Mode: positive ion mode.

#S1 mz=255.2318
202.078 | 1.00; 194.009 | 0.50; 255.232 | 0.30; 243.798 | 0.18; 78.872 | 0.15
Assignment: Tentative composition C16H31O2+. Much of the strong signal is not assigned to this ion. Eluted at 19 s. Energy setting: 21.

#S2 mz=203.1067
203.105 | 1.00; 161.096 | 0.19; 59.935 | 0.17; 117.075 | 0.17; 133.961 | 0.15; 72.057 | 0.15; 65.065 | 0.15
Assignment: Tentative composition C13H15O2+. The spectrum may be mixed. Eluted at 31 s. Energy setting: 21.

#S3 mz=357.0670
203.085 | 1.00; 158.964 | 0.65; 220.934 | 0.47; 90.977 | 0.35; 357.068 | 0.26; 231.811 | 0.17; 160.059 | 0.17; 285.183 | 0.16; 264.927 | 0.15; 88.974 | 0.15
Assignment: Likely inorganic or metal-containing ion. (p = 0.65) The spectrum may be mixed. Eluted at 39 s. Energy setting: 21.

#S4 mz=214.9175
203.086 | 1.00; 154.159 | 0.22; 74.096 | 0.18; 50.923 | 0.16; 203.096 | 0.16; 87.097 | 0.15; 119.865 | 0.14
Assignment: Not annotated. Eluted at 54 s. Energy setting: 21.

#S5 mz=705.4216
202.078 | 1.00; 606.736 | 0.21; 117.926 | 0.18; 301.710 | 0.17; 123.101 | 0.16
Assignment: Tentative formulas, best first: C39H61O11+ (score 0.08, explains 37%). Eluted at 71 s. Energy setting: 21.

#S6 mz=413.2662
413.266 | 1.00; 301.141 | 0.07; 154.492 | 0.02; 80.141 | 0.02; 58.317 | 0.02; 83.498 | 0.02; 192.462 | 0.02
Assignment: Composition C24H38NaO4+; not identified further. This scan alone may not settle the call. Eluted at 72 s. Energy setting: 21.

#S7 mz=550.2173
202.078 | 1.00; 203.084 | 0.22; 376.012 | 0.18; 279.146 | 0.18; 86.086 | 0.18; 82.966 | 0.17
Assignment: Tentative formulas, best first: C25H38NNaO9P+ (score 0.13, explains 73%). The spectrum may be mixed. Eluted at 83 s. Energy setting: 21.

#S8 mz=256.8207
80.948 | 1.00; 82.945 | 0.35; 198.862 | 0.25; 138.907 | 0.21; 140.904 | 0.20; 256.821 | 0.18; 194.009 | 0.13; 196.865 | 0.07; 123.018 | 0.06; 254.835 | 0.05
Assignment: Likely inorganic or metal-containing ion. (p = 0.80) The spectrum may be mixed. Eluted at 87 s. Energy setting: 21.

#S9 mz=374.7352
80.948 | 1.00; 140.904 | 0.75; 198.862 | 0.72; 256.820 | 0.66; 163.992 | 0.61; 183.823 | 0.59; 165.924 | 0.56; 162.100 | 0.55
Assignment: Likely inorganic or metal-containing ion. (p = 0.65). Eluted at 87 s. Energy setting: 21.

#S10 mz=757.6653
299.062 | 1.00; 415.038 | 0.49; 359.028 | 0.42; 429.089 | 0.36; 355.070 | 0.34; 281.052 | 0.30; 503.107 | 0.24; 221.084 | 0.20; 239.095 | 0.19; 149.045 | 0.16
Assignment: No annotation. The spectrum may be mixed. Eluted at 88 s. Energy setting: 21.

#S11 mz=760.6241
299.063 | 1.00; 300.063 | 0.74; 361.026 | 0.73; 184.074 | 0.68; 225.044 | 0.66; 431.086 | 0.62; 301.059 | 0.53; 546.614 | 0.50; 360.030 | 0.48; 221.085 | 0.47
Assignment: Likely siloxane background ion. This scan alone may not settle the call. (p = 0.93) The spectrum may be mixed. Eluted at 88 s. Energy setting: 21.

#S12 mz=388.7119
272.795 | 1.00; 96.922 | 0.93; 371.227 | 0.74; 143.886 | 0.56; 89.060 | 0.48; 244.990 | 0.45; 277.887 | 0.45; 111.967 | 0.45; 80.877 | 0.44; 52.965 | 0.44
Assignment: Likely inorganic or metal-containing ion. (p = 0.65). Eluted at 94 s. Energy setting: 21.

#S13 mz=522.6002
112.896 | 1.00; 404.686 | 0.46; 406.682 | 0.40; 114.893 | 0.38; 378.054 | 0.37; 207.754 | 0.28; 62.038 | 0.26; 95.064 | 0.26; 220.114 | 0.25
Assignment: Likely inorganic or metal-containing ion. (p = 0.65). Eluted at 97 s. Energy setting: 21.

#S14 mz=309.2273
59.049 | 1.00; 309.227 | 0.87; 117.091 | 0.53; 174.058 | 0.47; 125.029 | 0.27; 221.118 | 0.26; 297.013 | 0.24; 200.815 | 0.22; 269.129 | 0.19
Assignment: Unassigned. Eluted at 102 s. Energy setting: 21.

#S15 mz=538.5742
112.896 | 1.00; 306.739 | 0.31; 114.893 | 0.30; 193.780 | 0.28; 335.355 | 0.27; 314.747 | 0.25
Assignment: Likely inorganic or metal-containing ion. (p = 0.65). Eluted at 103 s. Energy setting: 21.

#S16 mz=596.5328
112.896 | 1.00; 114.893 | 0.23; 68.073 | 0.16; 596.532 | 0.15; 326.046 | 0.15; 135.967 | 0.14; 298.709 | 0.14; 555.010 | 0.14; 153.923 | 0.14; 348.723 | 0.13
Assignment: Likely inorganic or metal-containing ion. (p = 0.65) The spectrum may be mixed. Eluted at 105 s. Energy setting: 21.

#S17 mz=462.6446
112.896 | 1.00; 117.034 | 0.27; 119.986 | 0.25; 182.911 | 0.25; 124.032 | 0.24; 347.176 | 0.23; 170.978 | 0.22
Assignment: Likely inorganic or metal-containing ion. (p = 0.65) The spectrum may be mixed. Eluted at 105 s. Energy setting: 21.

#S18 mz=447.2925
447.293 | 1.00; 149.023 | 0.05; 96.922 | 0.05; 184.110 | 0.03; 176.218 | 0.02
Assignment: Tentative composition C21H44NaO8+. Another ion of the same compound would help confirm this. Eluted at 107 s. Energy setting: 21.

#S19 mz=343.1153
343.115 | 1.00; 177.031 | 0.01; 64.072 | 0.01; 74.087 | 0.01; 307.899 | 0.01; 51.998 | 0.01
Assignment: Tentative composition C17H20NaO6+. Eluted at 117 s. Energy setting: 21.

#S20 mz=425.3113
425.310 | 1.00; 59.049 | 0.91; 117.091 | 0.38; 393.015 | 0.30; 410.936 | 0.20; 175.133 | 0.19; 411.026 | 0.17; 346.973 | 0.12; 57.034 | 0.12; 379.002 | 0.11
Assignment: Likely PPG (7), CC(O)COC(C)COC(C)COC(C)COC(C)COC(C)COC(C)CO (C21H44O8, [M+H]+). (p = 0.72). Eluted at 117 s. Energy setting: 21.
Annotated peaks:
  m/z 57.034 C3H5O+
  m/z 59.049 C3H7O+
  m/z 117.091 C6H13O2+
  m/z 175.133 C9H19O3+
  m/z 425.310 C21H45O8+ precursor
Candidates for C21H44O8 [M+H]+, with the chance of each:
  PPG (7), CC(O)COC(C)COC(C)COC(C)COC(C)COC(C)COC(C)CO (0.72)
  not listed (0.28)

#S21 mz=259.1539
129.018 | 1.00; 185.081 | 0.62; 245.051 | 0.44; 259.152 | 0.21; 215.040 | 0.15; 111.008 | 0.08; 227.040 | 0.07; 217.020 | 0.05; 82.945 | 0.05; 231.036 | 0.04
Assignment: Not annotated. Eluted at 120 s. Energy setting: 21.

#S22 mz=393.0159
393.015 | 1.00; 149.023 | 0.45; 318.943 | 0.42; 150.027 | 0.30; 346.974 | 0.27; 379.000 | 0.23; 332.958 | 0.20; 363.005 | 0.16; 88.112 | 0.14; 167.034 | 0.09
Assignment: Losses from the precursor: CH2O to 363.005, C2H6O to 346.974. Eluted at 122 s. Energy setting: 21.

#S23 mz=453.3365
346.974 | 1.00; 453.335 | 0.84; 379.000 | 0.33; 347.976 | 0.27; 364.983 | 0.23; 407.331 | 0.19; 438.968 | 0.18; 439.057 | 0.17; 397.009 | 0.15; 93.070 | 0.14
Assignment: Unknown. The spectrum may be mixed. Eluted at 131 s. Energy setting: 21.

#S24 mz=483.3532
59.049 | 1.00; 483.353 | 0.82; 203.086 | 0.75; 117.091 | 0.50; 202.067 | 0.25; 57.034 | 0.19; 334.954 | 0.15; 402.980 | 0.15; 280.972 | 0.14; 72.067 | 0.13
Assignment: Likely PPG (8), CC(O)COC(C)COC(C)COC(C)COC(C)COC(C)COC(C)COC(C)CO (C24H50O9, [M+H]+). Eluted at 132 s. Energy setting: 21.

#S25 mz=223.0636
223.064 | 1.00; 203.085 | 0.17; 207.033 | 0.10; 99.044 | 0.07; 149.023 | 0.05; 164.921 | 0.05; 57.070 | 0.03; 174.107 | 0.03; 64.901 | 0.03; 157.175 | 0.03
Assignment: Unknown. Eluted at 133 s. Energy setting: 21.

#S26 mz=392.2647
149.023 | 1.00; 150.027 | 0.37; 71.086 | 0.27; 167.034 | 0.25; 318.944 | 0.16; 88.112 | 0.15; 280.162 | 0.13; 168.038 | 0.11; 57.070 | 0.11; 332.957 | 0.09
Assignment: Tentative composition C19H38NO7+. This spectrum alone may not be enough to confirm it. (p = 0.70) The spectrum may be mixed. Eluted at 134 s. Energy setting: 21.
Annotated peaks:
  m/z 57.070 C4H9+
  m/z 71.086 C5H11+
  m/z 149.023 C8H5O3+
  m/z 167.034 C8H7O4+

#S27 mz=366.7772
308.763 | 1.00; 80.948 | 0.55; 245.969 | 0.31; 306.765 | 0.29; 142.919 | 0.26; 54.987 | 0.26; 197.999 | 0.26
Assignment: Likely inorganic or metal-containing ion. (p = 0.65) The spectrum may be mixed. Eluted at 160 s. Energy setting: 21.

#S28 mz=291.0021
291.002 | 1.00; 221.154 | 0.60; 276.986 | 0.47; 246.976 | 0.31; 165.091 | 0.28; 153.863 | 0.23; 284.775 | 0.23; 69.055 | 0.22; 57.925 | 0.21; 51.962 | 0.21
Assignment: Likely inorganic or metal-containing ion. (p = 0.65) The spectrum may be mixed. Eluted at 165 s. Energy setting: 21.

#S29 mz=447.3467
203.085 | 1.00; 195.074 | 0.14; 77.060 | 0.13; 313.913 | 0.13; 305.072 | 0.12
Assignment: Tentative composition C28H47O4+. Eluted at 168 s. Energy setting: 21.

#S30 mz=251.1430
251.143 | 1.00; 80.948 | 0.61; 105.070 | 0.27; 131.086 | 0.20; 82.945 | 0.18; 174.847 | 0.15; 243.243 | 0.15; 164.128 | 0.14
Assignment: Tentative composition C18H19O+. May be an in-source fragment. The spectrum may be mixed. Eluted at 180 s. Energy setting: 21.

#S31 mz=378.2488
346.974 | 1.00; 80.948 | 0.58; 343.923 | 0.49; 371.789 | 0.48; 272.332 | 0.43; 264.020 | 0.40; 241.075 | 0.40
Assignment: Tentative composition C18H36NO7+. Another ion of the same compound would help confirm this. Much of the strong signal is not assigned to this ion. Eluted at 187 s. Energy setting: 21.

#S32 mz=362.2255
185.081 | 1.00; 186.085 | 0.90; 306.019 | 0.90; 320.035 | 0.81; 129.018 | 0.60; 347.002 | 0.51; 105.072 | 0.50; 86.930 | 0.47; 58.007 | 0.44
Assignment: Composition C18H33O7+; not identified further. The selected precursor is its M+1 isotope peak. Eluted at 187 s. Energy setting: 21.

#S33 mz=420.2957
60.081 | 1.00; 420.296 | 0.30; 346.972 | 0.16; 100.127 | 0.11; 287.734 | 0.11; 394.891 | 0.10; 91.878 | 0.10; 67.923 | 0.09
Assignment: Tentative formulas, best first: C21H42NO7+ (score 0.19, explains 33%). Eluted at 194 s. Energy setting: 21.

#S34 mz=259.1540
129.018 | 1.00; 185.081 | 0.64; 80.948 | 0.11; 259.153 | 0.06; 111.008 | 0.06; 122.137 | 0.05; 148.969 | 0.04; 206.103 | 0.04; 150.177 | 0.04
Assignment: Tentative composition C13H23O5+. May be an in-source fragment. (p = 0.54). Eluted at 195 s. Energy setting: 21.
Annotated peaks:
  m/z 111.008 C5H3O3+ (loss of C8H20O2)
  m/z 129.018 C5H5O4+ (loss of C8H18O)
  m/z 185.081 C9H13O4+ (loss of C4H10O)
  m/z 259.153 C13H23O5+ precursor

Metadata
Organism or sample type: Homo sapiens; human cytomegalovirus
Instrument: Thermo Orbitrap Exploris 240
Study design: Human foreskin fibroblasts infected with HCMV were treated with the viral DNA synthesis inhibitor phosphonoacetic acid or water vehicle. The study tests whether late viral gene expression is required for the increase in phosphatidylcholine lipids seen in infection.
Run details: dose: 100 ug/mL; method: positive mode, reversed phase C18; time: 72 hours post infection; material: cultured primary fibroblast cells; treatment: HCMV infection with phosphonoacetic acid; strain: primary human foreskin fibroblasts (HFF)
Dataset: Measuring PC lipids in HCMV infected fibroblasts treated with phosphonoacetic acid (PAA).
